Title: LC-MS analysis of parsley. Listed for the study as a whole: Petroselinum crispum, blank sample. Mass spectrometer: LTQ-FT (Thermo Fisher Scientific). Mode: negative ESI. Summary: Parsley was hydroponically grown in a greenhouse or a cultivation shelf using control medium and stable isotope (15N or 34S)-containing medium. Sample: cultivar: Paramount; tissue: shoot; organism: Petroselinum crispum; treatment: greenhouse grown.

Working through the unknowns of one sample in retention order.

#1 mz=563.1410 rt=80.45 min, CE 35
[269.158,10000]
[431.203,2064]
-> The ion is C26H27O14-. A better scan would help confirm this. The spectrum may be mixed.

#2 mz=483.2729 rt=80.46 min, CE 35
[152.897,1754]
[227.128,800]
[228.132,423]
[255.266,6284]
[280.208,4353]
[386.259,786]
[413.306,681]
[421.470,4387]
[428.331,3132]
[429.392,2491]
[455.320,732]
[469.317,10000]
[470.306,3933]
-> Tentative composition C22H44O9P-. A better scan would help confirm this. Some main peaks are unassigned, so the spectrum may be mixed.

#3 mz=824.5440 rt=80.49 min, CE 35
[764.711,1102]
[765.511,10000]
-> C45H79NO10P-; most likely C44H78NO8P as [M+HCOO]-. No structure assigned. (p = 0.74).
Peak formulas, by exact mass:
765.511 C43H74O9P- (C2H5NO lost)

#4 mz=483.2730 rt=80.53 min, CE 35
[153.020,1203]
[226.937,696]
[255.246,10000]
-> Tentative composition C22H44O9P-. A better scan would help confirm this. Some main peaks are unassigned, so the spectrum may be mixed.

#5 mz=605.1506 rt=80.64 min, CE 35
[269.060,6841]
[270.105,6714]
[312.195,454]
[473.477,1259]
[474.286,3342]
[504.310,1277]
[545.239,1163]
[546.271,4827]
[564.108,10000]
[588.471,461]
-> Tentative composition C28H29O15-.

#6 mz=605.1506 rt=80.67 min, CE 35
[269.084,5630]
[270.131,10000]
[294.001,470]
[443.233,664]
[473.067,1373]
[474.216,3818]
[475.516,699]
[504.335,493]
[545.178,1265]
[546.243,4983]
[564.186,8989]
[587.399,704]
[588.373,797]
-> Tentative composition C28H29O15-. Some main peaks are unassigned, so the spectrum may be mixed.

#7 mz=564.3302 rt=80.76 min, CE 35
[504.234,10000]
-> Tentative composition C27H51NO9P-. Some main peaks are unassigned, so the spectrum may be mixed.

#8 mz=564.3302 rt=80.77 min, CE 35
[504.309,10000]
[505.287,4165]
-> Tentative composition C27H51NO9P-. (p = 0.59).
Peak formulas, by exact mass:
504.309 C25H47NO7P- (C2H4O2 lost)

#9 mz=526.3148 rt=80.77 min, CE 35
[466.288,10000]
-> Tentative composition C24H49NO9P-. Some main peaks are unassigned, so the spectrum may be mixed. The spectrum may be mixed.

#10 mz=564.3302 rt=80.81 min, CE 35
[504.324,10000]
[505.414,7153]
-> A weak lead: LPC 18:2, C26H50NO7P, [M+HCOO]-. A better scan would help confirm this. (p = 0.67)

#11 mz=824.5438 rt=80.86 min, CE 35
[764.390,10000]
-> Tentative composition C45H79NO10P-. A better scan would help confirm this. Some main peaks are unassigned, so the spectrum may be mixed.

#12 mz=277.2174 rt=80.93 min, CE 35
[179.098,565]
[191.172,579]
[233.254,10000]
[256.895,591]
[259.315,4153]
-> Tentative composition C18H29O2-. A better scan would help confirm this. Some main peaks are unassigned, so the spectrum may be mixed.

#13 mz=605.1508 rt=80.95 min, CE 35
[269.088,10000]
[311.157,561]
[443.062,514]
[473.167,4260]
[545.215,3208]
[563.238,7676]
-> Tentative composition C28H29O15-. A better scan would help confirm this. Some main peaks are unassigned, so the spectrum may be mixed.

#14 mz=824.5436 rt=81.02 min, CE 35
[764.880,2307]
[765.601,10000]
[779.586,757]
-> Tentative composition C45H79NO10P-. Some main peaks are unassigned, so the spectrum may be mixed.

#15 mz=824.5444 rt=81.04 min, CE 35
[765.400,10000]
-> Tentative composition C45H79NO10P-. Some main peaks are unassigned, so the spectrum may be mixed.

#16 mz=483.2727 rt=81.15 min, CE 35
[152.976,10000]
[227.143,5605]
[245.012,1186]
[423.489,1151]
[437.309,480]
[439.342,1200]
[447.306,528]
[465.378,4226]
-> Tentative composition C22H44O9P-. A better scan would help confirm this.

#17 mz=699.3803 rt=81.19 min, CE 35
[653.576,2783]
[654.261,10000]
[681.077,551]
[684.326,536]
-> Tentative composition C32H59O16-. Another ion of the same compound would help confirm this. Some main peaks are unassigned, so the spectrum may be mixed.

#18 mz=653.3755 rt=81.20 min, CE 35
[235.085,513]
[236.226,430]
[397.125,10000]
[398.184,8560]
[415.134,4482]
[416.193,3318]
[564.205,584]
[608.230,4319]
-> Tentative composition C31H57O14-. A better scan would help confirm this. Some main peaks are unassigned, so the spectrum may be mixed.

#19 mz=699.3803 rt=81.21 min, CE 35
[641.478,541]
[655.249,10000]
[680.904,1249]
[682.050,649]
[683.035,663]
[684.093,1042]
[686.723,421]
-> Tentative composition C32H59O16-. Another ion of the same compound would help confirm this. Some main peaks are unassigned, so the spectrum may be mixed.

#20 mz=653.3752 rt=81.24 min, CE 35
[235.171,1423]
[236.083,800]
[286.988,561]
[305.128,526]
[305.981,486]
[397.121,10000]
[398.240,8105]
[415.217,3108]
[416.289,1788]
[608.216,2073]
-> Tentative composition C31H57O14-. A better scan would help confirm this. Some main peaks are unassigned, so the spectrum may be mixed.

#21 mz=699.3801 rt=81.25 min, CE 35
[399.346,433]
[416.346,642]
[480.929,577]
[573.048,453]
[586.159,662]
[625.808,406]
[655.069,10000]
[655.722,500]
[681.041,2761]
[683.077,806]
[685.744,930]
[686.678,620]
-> Tentative composition C32H59O16-. Another ion of the same compound would help confirm this. Some main peaks are unassigned, so the spectrum may be mixed.

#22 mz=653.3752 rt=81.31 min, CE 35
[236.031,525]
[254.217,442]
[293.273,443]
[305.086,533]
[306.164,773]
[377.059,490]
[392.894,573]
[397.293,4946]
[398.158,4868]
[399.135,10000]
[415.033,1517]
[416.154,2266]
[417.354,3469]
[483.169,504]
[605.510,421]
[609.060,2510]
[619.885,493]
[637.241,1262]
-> Tentative composition C31H57O14-. A better scan would help confirm this. Some main peaks are unassigned, so the spectrum may be mixed.

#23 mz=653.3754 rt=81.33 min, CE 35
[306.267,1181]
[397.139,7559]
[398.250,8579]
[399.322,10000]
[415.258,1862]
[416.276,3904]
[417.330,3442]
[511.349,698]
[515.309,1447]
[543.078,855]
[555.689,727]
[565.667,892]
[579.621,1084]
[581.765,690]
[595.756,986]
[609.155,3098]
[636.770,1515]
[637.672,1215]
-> Tentative composition C31H57O14-. A better scan would help confirm this.

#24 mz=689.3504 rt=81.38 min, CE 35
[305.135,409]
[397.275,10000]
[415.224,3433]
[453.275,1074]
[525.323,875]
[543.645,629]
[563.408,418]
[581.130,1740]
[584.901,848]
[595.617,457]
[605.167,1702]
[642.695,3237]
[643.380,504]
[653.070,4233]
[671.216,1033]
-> Tentative composition C31H58ClO14-. Another ion of the same compound would help confirm this. Some main peaks are unassigned, so the spectrum may be mixed.

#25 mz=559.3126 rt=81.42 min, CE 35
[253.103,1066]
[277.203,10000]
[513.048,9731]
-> Tentative composition C28H47O11-.
